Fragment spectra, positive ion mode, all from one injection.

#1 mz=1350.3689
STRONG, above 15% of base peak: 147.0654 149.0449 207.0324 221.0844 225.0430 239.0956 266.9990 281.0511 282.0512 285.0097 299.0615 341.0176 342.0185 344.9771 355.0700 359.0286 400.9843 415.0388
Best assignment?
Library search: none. No formula scored well. Fragments with one fitting formula: 149.0449 C5H9O5+, 147.0654 C6H11O4+. Retention 26.3 min.

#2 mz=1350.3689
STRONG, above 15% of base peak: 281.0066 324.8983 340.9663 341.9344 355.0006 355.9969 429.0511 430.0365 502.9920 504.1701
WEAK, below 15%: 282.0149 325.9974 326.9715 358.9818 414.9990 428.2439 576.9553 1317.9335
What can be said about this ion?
Likely siloxane background ion. This scan alone may not settle the call. Estimated probability 0.93. Retention 26.3 min.

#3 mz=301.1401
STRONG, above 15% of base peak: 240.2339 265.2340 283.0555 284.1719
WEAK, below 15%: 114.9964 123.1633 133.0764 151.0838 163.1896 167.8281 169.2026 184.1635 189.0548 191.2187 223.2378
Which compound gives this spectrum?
Composition C16H22NaO4+; not identified further. Another ion of the same compound would help confirm this. Retention 26.4 min.

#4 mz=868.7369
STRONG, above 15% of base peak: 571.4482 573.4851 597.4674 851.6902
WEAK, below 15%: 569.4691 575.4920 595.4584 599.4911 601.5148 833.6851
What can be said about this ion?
Ion formula probably C55H98NO6+. Some main peaks are unassigned, so the spectrum may be mixed. Retention 26.4 min.

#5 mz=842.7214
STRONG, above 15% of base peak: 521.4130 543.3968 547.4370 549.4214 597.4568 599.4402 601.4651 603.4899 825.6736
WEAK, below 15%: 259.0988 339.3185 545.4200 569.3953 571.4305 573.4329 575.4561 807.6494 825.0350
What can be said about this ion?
Ion formula probably C53H96NO6+. Some main peaks are unassigned, so the spectrum may be mixed. Retention 26.4 min.

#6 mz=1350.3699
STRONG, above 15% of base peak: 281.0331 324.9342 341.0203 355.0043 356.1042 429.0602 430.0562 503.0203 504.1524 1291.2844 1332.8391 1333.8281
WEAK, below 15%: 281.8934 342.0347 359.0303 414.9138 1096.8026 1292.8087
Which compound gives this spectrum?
Likely siloxane background ion. This scan alone may not settle the call. Estimated probability 0.93. Retention 26.5 min.

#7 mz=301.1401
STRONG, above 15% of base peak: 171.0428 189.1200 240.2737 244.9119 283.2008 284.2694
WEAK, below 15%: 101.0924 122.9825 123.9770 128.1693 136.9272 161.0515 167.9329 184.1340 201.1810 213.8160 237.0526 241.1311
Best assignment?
Composition C16H22NaO4+; not identified further. Another ion of the same compound would help confirm this. Retention 26.5 min.

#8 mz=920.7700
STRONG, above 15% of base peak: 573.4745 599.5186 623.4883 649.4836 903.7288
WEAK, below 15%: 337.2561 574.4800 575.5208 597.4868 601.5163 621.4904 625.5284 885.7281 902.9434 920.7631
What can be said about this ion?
Ion formula probably C59H102NO6+. Retention 26.5 min.

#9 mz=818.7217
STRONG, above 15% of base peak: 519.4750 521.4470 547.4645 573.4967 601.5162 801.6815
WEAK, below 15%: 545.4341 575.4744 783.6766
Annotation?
Composition C51H96NO6+; not identified further. Retention 26.6 min.

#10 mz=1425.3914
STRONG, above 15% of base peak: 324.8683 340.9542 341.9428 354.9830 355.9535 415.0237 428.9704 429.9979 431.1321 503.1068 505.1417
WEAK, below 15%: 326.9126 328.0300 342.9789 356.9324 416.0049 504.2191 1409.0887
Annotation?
Likely siloxane background ion. This scan alone may not settle the call. Estimated probability 0.93. Retention 26.6 min.

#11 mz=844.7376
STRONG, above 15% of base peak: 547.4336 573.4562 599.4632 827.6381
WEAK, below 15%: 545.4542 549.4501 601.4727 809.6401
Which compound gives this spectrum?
Composition C53H98NO6+; not identified further. This scan alone may not settle the call. Some main peaks are unassigned, so the spectrum may be mixed. Retention 26.7 min.

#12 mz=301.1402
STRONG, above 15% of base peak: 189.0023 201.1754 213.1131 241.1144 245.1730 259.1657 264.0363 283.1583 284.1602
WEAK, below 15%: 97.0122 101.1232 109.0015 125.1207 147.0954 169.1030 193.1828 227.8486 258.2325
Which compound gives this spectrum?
Ion formula probably C16H22NaO4+. Another ion of the same compound would help confirm this. Retention 26.7 min.

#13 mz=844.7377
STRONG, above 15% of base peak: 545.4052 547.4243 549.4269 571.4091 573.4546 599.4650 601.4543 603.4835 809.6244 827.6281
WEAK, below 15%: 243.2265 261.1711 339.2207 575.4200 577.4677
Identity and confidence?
Ion formula probably C53H98NO6+. Some main peaks are unassigned, so the spectrum may be mixed. Retention 26.8 min.

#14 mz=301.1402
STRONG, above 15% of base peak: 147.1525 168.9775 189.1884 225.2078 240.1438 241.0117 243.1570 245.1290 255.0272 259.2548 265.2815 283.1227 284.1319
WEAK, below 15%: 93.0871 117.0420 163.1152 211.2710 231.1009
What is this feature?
Ion formula probably C16H22NaO4+. Another ion of the same compound would help confirm this. Retention 26.9 min.

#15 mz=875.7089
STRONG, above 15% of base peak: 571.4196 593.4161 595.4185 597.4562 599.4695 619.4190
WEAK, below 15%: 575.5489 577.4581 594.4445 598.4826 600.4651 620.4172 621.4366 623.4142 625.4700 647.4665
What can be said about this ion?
Composition C55H96NaO6+; not identified further. This scan alone may not settle the call. Retention 27.0 min.

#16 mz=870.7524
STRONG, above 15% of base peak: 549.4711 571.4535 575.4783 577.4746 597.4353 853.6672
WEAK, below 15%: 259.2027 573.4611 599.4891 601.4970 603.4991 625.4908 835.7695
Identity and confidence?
Ion formula probably C55H100NO6+. Some main peaks are unassigned, so the spectrum may be mixed. Retention 27.0 min.

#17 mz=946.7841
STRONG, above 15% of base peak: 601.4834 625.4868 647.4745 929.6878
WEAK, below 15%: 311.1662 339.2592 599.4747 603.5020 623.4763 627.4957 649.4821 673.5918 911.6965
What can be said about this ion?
Ion formula probably C61H104NO6+. Retention 27.0 min.

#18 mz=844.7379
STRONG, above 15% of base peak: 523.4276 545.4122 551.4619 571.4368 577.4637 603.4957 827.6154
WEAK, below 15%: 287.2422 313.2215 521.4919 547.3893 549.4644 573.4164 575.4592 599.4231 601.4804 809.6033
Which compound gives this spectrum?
Ion formula probably C53H98NO6+. Some main peaks are unassigned, so the spectrum may be mixed. Retention 27.0 min.

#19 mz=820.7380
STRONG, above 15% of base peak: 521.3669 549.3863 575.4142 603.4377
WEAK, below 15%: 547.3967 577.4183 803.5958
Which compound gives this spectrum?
Composition C51H98NO6+; not identified further. This scan alone may not settle the call. Some main peaks are unassigned, so the spectrum may be mixed. Retention 27.0 min.

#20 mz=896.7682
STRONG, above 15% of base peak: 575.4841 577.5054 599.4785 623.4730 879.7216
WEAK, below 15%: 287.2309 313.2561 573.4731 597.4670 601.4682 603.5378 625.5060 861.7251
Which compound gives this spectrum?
Composition C57H102NO6+; not identified further. This scan alone may not settle the call. Some main peaks are unassigned, so the spectrum may be mixed. Retention 27.1 min.

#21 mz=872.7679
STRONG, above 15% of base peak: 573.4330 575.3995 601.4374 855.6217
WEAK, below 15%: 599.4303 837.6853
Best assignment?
Composition C55H102NO6+; not identified further. This scan alone may not settle the call. Some main peaks are unassigned, so the spectrum may be mixed. Retention 27.1 min.

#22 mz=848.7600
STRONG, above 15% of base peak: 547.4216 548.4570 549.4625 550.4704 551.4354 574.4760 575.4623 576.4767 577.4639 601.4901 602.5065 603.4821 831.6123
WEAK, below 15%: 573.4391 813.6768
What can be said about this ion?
Ion formula probably C53H100NO6+. The selected precursor is its M+2 isotope peak. Retention 27.1 min.

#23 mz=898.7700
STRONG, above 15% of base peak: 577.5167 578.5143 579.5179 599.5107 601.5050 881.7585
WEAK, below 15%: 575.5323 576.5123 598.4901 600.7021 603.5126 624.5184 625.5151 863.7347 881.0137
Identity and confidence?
Ion formula probably C53H104NO9+. This spectrum alone may not be enough to confirm it. Retention 27.1 min.

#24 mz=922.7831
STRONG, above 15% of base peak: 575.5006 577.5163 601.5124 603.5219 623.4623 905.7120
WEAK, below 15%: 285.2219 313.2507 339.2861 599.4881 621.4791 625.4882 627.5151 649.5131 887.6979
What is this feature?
Composition C59H104NO6+; not identified further. Retention 27.2 min.

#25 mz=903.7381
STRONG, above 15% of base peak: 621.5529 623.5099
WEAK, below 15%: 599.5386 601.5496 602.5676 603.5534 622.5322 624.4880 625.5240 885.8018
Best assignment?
Composition C57H100NaO6+; not identified further. This scan alone may not settle the call. Retention 27.2 min.

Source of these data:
Sample origin: Homo sapiens
Instrument: LTQ Velos ETD
Preparation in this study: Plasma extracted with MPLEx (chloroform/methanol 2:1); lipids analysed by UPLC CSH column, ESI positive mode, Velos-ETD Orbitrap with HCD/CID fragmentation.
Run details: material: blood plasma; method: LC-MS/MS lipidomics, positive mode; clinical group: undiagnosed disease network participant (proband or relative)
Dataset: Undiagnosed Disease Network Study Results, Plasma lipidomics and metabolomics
